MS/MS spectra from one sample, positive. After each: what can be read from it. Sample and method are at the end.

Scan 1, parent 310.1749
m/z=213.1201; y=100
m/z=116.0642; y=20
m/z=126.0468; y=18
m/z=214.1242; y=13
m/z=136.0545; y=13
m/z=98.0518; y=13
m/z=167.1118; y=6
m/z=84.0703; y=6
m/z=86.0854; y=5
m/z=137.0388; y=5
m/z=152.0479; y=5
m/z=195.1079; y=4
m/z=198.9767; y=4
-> Tentative composition C15H24N3O4+. This scan alone may not settle the call. Some main peaks are unassigned, so the spectrum may be mixed. It comes off at 1.1 min.

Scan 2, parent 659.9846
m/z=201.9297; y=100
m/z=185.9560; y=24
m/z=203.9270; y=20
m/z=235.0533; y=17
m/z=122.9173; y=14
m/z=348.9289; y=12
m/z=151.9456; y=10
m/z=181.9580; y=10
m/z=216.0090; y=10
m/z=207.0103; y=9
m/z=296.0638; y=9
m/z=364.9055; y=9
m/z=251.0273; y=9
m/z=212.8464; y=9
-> Likely inorganic or metal-containing ion. This scan alone may not settle the call. Confidence 0.78. It comes off at 0.5 min.

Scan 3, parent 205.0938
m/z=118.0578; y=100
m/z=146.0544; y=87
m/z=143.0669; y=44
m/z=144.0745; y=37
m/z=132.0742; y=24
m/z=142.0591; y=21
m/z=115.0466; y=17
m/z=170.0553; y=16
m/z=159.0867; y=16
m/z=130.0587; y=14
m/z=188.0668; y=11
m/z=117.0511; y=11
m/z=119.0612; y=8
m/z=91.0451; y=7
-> Mass differences fit NH3 to 188.0668. No formula scored well. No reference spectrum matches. It comes off at 2.6 min.

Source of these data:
Organism: Kyphosus vaigiensis
Acquired on: maXis
Preparation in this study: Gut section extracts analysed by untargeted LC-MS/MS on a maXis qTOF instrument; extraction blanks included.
Material: pyloric caeca
Setting: farmed
Treatment: Gracilaria diet
Dataset: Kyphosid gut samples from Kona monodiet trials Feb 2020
